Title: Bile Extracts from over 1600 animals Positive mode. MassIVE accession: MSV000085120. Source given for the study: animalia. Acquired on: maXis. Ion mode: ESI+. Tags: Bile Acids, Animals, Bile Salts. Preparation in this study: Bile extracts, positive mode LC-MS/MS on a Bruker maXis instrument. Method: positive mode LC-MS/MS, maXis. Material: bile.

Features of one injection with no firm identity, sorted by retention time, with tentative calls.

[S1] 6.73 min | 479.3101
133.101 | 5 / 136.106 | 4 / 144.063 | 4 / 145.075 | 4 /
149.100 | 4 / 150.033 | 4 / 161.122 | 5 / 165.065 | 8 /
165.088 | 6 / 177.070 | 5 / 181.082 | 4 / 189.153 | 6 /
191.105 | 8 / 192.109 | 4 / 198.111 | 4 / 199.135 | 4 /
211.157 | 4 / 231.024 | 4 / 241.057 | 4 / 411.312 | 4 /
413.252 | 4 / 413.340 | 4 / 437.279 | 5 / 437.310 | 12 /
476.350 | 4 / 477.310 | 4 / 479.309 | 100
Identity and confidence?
Ion formula C29H44NaO4+; adduct and structure open. Another ion of the same compound would help confirm this.

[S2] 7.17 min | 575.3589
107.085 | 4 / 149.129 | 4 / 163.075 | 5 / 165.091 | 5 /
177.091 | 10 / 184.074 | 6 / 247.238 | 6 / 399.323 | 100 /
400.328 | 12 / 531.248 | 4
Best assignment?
Mass differences fit C6H8O6 to 399.323. No confident formula. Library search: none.

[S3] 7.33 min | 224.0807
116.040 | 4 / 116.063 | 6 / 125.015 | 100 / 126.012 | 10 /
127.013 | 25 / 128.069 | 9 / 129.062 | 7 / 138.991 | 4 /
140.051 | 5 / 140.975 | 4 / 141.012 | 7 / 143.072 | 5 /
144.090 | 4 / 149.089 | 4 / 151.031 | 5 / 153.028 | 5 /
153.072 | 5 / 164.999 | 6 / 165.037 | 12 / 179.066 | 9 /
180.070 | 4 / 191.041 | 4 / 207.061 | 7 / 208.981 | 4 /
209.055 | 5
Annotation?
[M+H]+ of C12H14ClNO, probably Norketamine, NC1(c2ccccc2Cl)CCCCC1=O. This scan alone may not settle the call.
Peaks:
125.015 C7H6Cl+ chlorobenzyl
126.012 C6H5ClN+ (C6H10O lost)
151.031 C9H8Cl+ (C3H7NO lost)
Ranked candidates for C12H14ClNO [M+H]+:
Norketamine, NC1(c2ccccc2Cl)CCCCC1=O: 0.74
something else: 0.26

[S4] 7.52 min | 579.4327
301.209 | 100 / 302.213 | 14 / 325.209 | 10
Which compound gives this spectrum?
Tentative composition C36H60NaO4+. Another ion of the same compound would help confirm this. Much of the strong signal is not assigned to this ion.

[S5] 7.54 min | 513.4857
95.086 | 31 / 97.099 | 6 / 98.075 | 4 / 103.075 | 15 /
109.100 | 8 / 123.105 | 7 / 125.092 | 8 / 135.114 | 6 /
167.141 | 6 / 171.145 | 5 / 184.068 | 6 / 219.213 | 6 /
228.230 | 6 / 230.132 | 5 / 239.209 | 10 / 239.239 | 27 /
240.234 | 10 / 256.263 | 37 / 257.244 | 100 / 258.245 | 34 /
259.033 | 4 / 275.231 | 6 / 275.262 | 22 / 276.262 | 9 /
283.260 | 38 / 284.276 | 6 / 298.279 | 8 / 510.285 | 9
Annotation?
Tentative composition C32H65O4+. Another ion of the same compound would help confirm this.
Peaks:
95.086 C7H11+
97.099 C7H13+
103.075 C5H11O2+
109.100 C8H13+
167.141 C11H19O+
239.239 C16H31O+
257.244 C16H33O2+
283.260 C18H35O2+

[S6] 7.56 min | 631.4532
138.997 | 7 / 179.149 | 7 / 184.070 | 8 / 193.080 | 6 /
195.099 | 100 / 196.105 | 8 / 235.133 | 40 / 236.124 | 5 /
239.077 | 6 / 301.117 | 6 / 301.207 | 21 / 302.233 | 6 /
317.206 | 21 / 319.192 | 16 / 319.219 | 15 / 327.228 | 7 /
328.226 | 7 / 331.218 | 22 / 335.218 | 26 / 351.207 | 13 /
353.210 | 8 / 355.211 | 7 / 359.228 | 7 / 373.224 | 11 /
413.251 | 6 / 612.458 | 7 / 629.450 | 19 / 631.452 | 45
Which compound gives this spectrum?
Likely formula C36H64O7 ([M+Na]+, ion C36H64NaO7+). Class: Fatty Acyls. This scan alone may not settle the call.
Peaks:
195.099 C9H16NaO3+
235.133 C14H19O3+
317.206 C18H30NaO3+
319.192 C19H27O4+
373.224 C19H33O7+
631.452 C36H64NaO7+ (precursor)

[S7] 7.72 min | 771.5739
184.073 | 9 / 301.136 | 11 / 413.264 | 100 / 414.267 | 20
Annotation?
Tentative composition C40H83O13+. This scan alone may not settle the call.
Peaks:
413.264 C26H37O4+
Ranked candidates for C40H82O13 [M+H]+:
CCCCCCCCCCCCCCCCOCCOCCOCCOCCOCCOCCOCCOCCOCCOCCOCCOCCO: 0.25
something else: 0.75

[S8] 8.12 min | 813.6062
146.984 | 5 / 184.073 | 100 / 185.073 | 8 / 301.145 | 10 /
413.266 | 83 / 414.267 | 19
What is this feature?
Tentative composition C45H86N2O8P+.
Peaks:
146.984 C4H4O4P+

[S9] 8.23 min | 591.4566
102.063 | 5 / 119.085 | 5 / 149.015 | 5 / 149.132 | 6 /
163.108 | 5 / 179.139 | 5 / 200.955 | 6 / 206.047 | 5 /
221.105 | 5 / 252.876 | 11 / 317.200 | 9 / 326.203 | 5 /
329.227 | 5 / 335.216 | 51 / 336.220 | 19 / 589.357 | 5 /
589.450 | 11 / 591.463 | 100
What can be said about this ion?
Tentative composition C36H63O6+. This scan alone may not settle the call.

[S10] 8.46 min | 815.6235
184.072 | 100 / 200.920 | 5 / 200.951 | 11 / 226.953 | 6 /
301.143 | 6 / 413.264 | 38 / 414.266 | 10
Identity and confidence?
Tentative composition C45H88N2O8P+.
Peaks:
184.072 C5H15NO4P+

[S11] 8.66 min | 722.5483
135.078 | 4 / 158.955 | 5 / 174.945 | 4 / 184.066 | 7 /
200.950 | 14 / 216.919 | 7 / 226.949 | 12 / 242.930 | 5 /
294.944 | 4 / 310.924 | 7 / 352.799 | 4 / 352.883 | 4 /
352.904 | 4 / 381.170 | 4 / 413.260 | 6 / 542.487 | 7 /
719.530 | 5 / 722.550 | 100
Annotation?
Tentative composition C42H76NO8+. This scan alone may not settle the call.

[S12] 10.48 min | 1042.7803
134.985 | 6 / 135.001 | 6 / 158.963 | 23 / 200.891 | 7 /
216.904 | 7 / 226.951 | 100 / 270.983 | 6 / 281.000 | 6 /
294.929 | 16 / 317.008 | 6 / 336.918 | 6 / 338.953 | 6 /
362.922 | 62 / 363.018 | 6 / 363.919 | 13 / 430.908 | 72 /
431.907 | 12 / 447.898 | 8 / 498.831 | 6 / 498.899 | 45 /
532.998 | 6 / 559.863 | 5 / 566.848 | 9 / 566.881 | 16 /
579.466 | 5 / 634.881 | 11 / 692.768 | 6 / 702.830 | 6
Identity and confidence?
Likely salt cluster ion: C15H13O28F3Na15+.

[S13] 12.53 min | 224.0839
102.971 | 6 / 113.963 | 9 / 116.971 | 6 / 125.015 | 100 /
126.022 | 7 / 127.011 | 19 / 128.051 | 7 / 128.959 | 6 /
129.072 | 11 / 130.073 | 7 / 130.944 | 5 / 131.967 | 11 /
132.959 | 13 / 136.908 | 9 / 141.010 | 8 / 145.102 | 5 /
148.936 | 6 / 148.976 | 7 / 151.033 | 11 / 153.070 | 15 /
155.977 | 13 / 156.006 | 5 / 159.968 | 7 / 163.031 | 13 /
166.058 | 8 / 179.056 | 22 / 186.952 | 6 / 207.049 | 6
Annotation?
Tentative composition C12H15ClNO+. Much of the strong signal is not assigned to this ion.

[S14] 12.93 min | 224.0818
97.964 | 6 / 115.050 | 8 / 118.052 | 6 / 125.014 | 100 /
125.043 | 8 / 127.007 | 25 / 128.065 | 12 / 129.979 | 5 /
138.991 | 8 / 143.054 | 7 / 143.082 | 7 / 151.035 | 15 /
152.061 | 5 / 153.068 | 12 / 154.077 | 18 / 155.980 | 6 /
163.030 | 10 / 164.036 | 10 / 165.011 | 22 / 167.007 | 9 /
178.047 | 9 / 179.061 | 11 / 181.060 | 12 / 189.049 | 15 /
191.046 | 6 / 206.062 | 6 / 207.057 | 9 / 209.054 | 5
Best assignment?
Ion formula C12H15ClNO+; adduct and structure open. This scan alone may not settle the call.
Peaks:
125.014 C7H6Cl+ (C5H9NO lost)
163.030 C10H8Cl+ (C2H7NO lost)
165.011 C9H6ClO+ (C3H9N lost)
179.061 C11H12Cl+ (CH3NO lost)
207.057 C12H12ClO+ (NH3 lost)

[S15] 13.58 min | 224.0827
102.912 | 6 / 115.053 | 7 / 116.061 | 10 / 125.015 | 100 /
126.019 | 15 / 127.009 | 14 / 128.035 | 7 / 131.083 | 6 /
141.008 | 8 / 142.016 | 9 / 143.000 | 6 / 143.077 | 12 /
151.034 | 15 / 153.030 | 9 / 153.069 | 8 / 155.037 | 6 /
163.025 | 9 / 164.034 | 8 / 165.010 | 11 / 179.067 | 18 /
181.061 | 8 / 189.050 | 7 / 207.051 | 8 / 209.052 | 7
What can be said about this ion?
Ion formula C12H15ClNO+; adduct and structure open. This scan alone may not settle the call.
Peaks:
115.053 C9H7+ (C3H8ClNO lost)
125.015 C7H6Cl+ (C5H9NO lost)
141.008 C7H6ClO+ (C5H9N lost)
165.010 C9H6ClO+ (C3H9N lost)
